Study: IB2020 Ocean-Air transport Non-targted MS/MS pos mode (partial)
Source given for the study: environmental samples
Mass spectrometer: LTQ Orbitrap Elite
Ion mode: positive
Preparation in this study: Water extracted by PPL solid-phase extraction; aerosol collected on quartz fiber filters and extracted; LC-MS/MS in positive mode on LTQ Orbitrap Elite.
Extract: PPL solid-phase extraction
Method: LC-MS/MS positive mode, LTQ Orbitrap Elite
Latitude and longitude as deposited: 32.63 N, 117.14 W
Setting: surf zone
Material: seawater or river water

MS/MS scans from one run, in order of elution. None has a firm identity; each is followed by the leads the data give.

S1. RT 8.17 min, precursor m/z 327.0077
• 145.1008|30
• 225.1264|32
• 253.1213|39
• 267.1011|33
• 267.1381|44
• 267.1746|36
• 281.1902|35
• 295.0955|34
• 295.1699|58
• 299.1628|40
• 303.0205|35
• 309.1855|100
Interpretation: Ion formula C9H19Cl3O4P+; adduct and structure open. This scan alone may not settle the call.

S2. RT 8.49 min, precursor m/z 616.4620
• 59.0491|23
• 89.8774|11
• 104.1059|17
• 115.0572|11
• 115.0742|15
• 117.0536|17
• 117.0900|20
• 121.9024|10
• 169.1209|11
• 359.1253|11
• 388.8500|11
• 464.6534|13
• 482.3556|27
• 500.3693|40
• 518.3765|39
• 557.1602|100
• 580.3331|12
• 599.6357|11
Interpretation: Ion formula C30H66NO11+; adduct and structure open. This scan alone may not settle the call.

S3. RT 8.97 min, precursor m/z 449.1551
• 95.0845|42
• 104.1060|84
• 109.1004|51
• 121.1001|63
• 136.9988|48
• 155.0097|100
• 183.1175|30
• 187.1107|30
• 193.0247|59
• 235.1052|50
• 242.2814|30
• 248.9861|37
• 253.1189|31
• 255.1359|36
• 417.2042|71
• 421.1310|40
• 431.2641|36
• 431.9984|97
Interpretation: Low-mass fragments fit 121.1001 C9H13+, 109.1004 C8H13+, 104.1060 C5H14NO+, 95.0845 C7H11+.

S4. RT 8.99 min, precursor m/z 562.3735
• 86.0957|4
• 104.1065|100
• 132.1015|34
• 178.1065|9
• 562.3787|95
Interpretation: Candidate ion formulas, none certain: C32H52NO7+ 0.80. Under C32H52NO7+: fragments: 178.1065 C7H16NO4+, 132.1015 C6H14NO2+, 104.1065 C5H14NO+, 86.0957 C5H12N+.

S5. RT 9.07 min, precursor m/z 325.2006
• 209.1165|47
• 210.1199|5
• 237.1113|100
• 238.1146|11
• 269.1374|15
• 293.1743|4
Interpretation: Likely formula C18H28O5 ([M+H]+, ion C18H29O5+).
Assigned peaks: 209.1165 = C12H17O3+; 237.1113 = C13H17O4+ (loss of C5H12O); 269.1374 = C14H21O5+ (loss of C4H8); 293.1743 = C17H25O4+ (loss of CH4O)

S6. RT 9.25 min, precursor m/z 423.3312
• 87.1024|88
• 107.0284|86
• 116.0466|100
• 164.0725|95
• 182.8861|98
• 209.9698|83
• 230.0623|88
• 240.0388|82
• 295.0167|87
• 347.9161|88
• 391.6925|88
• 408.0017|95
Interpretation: Ion formula C22H47O7+; adduct and structure open. This scan alone may not settle the call.

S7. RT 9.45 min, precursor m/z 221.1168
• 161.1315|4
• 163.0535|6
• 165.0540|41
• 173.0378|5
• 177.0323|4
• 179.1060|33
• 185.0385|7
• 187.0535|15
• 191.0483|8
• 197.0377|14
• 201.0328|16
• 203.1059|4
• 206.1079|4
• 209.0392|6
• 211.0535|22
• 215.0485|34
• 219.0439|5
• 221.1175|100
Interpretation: Ion formula C13H17O3+; adduct and structure open.

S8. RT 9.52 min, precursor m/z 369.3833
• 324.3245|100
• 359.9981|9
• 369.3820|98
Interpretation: Likely formula C23H48N2O ([M+H]+, ion C23H49N2O+).
Candidates for C23H48N2O [M+H]+, with the chance of each: Stearamidopropyl dimethylamine, CCCCCCCCCCCCCCCCCC(=O)NCCCN(C)C (41%); N-[3-(dimethylamino)propyl]-16-methylheptadecanamide, CC(C)CCCCCCCCCCCCCCC(=O)NCCCN(C)C (27%); N-[1-(dimethylamino)propan-2-yl]octadecanamide, CCCCCCCCCCCCCCCCCC(=O)NC(C)CN(C)C (8%); something else (24%)
Assigned peaks: 324.3245 = C21H42NO+ (loss of C2H7N); 369.3820 = precursor

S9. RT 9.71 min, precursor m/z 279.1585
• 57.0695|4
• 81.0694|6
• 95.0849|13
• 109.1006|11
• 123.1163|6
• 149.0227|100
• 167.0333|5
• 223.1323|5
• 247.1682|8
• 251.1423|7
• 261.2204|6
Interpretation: Likely formula C16H22O4 ([M+H]+, ion C16H23O4+). Likely class: Benzene and substituted derivatives.
Candidates for C16H22O4 [M+H]+, with the chance of each: Dibutyl phthalate, CCCCOC(=O)c1ccccc1C(=O)OCCCC (30%); Diisobutyl phthalate, CC(C)COC(=O)c1ccccc1C(=O)OCC(C)C (7%); MEHP, CCCCC(CC)COC(=O)c1ccccc1C(=O)O (5%); something else (58%)
Assigned peaks: 57.0695 = C4H9+; 81.0694 = C6H9+; 95.0849 = C7H11+; 109.1006 = C8H13+; 123.1163 = C9H15+; 149.0227 = C8H5O3+; 167.0333 = C8H7O4+; 223.1323 = C13H19O3+ (loss of C3H4O)

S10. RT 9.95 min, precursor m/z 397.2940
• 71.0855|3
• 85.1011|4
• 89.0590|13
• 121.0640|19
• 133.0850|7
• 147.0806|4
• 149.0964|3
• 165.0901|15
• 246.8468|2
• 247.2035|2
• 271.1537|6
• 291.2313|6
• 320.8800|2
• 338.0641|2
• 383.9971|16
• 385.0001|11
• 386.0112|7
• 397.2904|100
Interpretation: Low-mass fragments fit 133.0850 C6H13O3+, 121.0640 C8H9O+, 89.0590 C4H9O2+, 85.1011 C6H13+, 71.0855 C5H11+.

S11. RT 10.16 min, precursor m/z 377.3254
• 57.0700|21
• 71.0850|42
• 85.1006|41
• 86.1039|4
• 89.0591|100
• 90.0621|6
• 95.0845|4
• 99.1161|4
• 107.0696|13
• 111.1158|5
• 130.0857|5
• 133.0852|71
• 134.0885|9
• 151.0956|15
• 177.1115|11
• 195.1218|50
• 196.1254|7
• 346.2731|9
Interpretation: Tentatively 2-[2-[2-(2-tridecoxyethoxy)ethoxy]ethoxy]ethanol, CCCCCCCCCCCCCOCCOCCOCCOCCO or a related isomer (C21H44O5, [M+H]+). Likely class: Organooxygen compounds.
Candidates for C21H44O5 [M+H]+, with the chance of each: 2-[2-[2-(2-tridecoxyethoxy)ethoxy]ethoxy]ethanol, CCCCCCCCCCCCCOCCOCCOCCOCCO (57%); something else (43%)
Assigned peaks: 57.0700 = C4H9+; 71.0850 = C5H11+; 85.1006 = C6H13+; 95.0845 = C7H11+; 99.1161 = C7H15+; 107.0696 = C4H11O3+; 111.1158 = C8H15+; 151.0956 = C6H15O4+; 195.1218 = C8H19O5+

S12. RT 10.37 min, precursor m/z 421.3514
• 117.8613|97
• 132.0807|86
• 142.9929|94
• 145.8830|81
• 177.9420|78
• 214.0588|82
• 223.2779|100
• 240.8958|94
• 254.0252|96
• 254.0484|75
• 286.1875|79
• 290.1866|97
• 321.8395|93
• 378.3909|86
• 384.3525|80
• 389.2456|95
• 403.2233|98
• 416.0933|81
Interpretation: Best ion formula, uncertain: C23H49O6+. This scan alone may not settle the call.

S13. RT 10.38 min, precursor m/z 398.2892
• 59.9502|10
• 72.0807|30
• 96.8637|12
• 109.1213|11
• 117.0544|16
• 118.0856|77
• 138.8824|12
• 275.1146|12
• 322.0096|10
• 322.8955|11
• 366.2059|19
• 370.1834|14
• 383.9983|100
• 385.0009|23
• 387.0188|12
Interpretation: Best ion formula, uncertain: C22H40NO5+. This scan alone may not settle the call.

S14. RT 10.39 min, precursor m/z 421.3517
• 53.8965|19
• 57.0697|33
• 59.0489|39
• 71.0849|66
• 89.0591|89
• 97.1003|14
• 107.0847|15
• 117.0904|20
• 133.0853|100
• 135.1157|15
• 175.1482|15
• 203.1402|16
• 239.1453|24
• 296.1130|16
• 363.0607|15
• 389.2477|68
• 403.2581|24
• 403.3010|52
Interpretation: Likely formula C23H48O6 ([M+H]+, ion C23H49O6+). Likely class: Organooxygen compounds.
Candidates for C23H48O6 [M+H]+, with the chance of each: 2-[2-[2-[2-(2-tridecoxyethoxy)ethoxy]ethoxy]ethoxy]ethanol, CCCCCCCCCCCCCOCCOCCOCCOCCOCCO (37%); CCCCCCCC(CCCCC)OCCOCCOCCOCCOCCO (4%); CCCCCCCCC(CCCC)OCCOCCOCCOCCOCCO (3%); CCCCCCCCOCCOCCOCCOCCOCCOCCCCC (3%); something else (53%)
Assigned peaks: 57.0697 = C4H9+; 59.0489 = C3H7O+; 71.0849 = C5H11+; 97.1003 = C7H13+; 107.0847 = C8H11+; 117.0904 = C6H13O2+; 135.1157 = C10H15+; 175.1482 = C13H19+

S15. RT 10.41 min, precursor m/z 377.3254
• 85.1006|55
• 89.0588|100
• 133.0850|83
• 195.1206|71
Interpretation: Likely formula C21H44O5 ([M+H]+, ion C21H45O5+). Likely class: Organooxygen compounds.
Candidates for C21H44O5 [M+H]+, with the chance of each: 2-[2-[2-(2-tridecoxyethoxy)ethoxy]ethoxy]ethanol, CCCCCCCCCCCCCOCCOCCOCCOCCO (47%); 2-[2-[2-[2-(11-methyldodecoxy)ethoxy]ethoxy]ethoxy]ethanol, CC(C)CCCCCCCCCCOCCOCCOCCOCCO (4%); something else (49%)
Assigned peaks: 85.1006 = C6H13+
